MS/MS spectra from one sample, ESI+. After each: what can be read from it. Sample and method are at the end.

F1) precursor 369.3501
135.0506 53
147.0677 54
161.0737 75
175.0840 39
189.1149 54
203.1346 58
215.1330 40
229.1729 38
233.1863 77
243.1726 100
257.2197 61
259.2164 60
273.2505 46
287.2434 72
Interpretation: Ion formula C27H45+; adduct and structure open. This scan alone may not settle the call. Much of the strong signal is not assigned to this ion. Retention 28.2 min.

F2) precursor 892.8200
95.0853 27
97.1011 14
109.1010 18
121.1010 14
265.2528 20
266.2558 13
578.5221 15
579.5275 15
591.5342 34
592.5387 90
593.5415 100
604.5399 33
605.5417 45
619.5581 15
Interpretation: Ion formula probably C56H108NO6+. What was isolated is the M+2 isotope of that ion. Retention 28.3 min.

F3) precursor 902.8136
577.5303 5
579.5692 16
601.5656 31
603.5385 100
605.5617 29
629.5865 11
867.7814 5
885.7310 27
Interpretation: Ion formula C57H108NO6+; adduct and structure open. Retention 28.4 min.

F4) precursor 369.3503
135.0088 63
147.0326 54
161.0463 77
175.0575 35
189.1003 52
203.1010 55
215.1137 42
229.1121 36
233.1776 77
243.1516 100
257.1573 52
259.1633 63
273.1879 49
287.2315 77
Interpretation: Ion formula C27H45+; adduct and structure open. This scan alone may not settle the call. Much of the strong signal is not assigned to this ion. Retention 28.4 min.

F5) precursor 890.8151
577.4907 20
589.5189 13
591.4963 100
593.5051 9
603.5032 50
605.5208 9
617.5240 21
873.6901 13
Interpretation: Ion formula probably C56H108NO6+. Retention 28.4 min.
Peak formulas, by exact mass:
589.5189 C38H69O4+
591.4963 C37H67O5+

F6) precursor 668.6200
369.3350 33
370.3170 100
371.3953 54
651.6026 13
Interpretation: Ion formula probably C41H82NO5+. This scan alone may not settle the call. Retention 28.5 min.

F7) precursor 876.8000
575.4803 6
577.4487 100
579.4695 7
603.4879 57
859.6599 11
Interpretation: Ion formula C55H106NO6+; adduct and structure open. This scan alone may not settle the call. Much of the strong signal is not assigned to this ion. Retention 28.5 min.

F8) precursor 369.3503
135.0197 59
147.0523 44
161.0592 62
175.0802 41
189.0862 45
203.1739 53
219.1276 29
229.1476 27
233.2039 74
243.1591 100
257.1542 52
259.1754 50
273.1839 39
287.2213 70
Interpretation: Ion formula C27H45+; adduct and structure open. This scan alone may not settle the call. Much of the strong signal is not assigned to this ion. Retention 28.5 min.

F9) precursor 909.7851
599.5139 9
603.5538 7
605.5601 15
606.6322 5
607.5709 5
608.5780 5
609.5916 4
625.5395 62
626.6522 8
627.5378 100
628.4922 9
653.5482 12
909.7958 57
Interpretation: Ion formula C57H106NaO6+; adduct and structure open. This scan alone may not settle the call. Retention 28.5 min.

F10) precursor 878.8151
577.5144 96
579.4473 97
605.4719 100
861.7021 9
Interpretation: Ion formula C55H108NO6+; adduct and structure open. Much of the strong signal is not assigned to this ion. Retention 28.6 min.

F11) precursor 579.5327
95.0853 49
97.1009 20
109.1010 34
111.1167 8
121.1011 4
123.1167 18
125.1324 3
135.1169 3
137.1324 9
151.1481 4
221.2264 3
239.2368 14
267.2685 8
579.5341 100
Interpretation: Ion formula probably C37H71O4+. Retention 28.6 min.
Peak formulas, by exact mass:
95.0853 C7H11+
97.1009 C7H13+
109.1010 C8H13+
111.1167 C8H15+
121.1011 C9H13+
123.1167 C9H15+
125.1324 C9H17+
135.1169 C10H15+
137.1324 C10H17+
151.1481 C11H19+
221.2264 C16H29+
239.2368 C16H31O+
267.2685 C18H35O+
579.5341 C37H71O4+ (precursor)

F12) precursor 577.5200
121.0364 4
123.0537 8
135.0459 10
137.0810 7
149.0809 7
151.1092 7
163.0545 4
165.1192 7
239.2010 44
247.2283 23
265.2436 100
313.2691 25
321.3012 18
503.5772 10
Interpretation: Ion formula C37H69O4+; adduct and structure open. This scan alone may not settle the call. Much of the strong signal is not assigned to this ion. Retention 28.6 min.

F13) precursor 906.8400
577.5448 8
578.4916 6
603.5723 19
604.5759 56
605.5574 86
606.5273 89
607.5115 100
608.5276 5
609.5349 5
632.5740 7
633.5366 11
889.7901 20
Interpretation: Ion formula probably C57H110NO6+. What was isolated is the M+2 isotope of that ion. Retention 28.6 min.

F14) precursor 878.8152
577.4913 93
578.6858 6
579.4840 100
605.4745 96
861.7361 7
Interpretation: Ion formula probably C55H108NO6+. Much of the strong signal is not assigned to this ion. Retention 28.7 min.

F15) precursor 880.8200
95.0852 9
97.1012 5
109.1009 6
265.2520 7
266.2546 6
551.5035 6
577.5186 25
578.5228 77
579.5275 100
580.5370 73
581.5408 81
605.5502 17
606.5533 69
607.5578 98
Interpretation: Ion formula C55H108NO6+; adduct and structure open. What was isolated is the M+2 isotope of that ion. Retention 28.7 min.

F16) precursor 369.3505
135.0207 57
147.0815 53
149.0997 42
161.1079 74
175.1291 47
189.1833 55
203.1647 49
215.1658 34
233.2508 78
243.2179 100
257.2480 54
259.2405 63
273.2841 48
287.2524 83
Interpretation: Ion formula probably C27H45+. This scan alone may not settle the call. Much of the strong signal is not assigned to this ion. Retention 28.7 min.

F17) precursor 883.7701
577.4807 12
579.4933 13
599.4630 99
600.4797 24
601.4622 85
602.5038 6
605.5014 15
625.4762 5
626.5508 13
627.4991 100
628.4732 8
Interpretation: Ion formula C55H104NaO6+; adduct and structure open. This scan alone may not settle the call. Retention 28.7 min.

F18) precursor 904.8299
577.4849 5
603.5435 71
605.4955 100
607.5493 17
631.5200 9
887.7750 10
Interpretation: Ion formula probably C57H110NO6+. Retention 28.7 min.

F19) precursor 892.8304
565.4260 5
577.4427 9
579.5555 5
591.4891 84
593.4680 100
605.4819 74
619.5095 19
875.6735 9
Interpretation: Ion formula probably C56H110NO6+. Much of the strong signal is not assigned to this ion. Retention 28.7 min.

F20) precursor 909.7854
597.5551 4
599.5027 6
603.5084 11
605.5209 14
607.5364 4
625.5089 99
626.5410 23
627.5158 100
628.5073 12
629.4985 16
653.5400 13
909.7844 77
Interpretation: Ion formula C57H106NaO6+; adduct and structure open. This scan alone may not settle the call. Much of the strong signal is not assigned to this ion. Retention 28.8 min.

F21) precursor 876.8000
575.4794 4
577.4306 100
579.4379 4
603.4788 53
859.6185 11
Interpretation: Ion formula C55H106NO6+; adduct and structure open. This scan alone may not settle the call. Much of the strong signal is not assigned to this ion. Retention 28.8 min.

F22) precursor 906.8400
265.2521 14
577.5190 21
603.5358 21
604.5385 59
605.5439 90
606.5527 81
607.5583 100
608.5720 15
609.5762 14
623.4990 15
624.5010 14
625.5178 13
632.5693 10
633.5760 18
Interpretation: Ion formula probably C57H110NO6+. What was isolated is the M+2 isotope of that ion. Retention 28.8 min.

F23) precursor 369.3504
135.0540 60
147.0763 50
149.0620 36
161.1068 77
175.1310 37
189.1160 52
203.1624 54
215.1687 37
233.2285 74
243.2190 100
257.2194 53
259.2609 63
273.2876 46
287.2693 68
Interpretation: Ion formula C27H45+; adduct and structure open. This scan alone may not settle the call. Much of the strong signal is not assigned to this ion. Retention 28.9 min.

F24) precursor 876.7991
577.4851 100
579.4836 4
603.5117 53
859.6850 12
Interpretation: Ion formula C55H106NO6+; adduct and structure open. This scan alone may not settle the call. Retention 29.0 min.

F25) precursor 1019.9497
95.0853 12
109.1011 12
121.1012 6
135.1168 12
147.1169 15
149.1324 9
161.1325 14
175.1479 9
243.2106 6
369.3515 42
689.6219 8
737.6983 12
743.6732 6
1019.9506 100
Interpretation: Ion C72H123O2+, likely [M+H]+ of C72H122O2; structure open. This scan alone may not settle the call. Retention 29.0 min.
Possible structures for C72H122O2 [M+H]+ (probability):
CC(C)CCCC(C)C1CCC2C3CC=C4CC(CCCCCCCCC=CCCCCCCCC(=O)OC5CCC6(C)C(=CCC7C6CCC6(C)C(C(C)CCCC(C)C)CCC76)C5)CCC4(C)C3CCC12C: 0.25
other: 0.75
Peak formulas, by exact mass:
95.0853 C7H11+
109.1011 C8H13+
121.1012 C9H13+
135.1168 C10H15+
147.1169 C11H15+
149.1324 C11H17+
161.1325 C12H17+
175.1479 C13H19+
243.2106 C18H27+
369.3515 C27H45+
689.6219 C48H81O2+
737.6983 C54H89+
1019.9506 C72H123O2+ (precursor)

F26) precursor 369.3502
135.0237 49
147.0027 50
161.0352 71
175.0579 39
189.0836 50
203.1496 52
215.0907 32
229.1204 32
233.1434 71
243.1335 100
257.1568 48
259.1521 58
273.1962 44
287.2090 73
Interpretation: Ion formula C27H45+; adduct and structure open. This scan alone may not settle the call. Much of the strong signal is not assigned to this ion. Retention 29.0 min.

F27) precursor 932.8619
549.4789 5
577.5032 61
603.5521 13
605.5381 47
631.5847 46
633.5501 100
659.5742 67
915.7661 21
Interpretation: Ion formula C59H114NO6+; adduct and structure open. Retention 29.1 min.

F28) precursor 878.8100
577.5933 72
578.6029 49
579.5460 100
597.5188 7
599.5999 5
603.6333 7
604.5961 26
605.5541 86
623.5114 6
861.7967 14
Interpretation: Ion formula C55H108NO6+; adduct and structure open. This scan alone may not settle the call. Retention 29.1 min.

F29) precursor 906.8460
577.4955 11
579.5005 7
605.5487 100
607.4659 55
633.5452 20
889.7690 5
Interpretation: Ion formula probably C57H112NO6+. Retention 29.1 min.
Peak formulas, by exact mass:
605.5487 C39H73O4+

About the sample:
Species: Homo sapiens
Mass spectrometer: LTQ Velos ETD
Run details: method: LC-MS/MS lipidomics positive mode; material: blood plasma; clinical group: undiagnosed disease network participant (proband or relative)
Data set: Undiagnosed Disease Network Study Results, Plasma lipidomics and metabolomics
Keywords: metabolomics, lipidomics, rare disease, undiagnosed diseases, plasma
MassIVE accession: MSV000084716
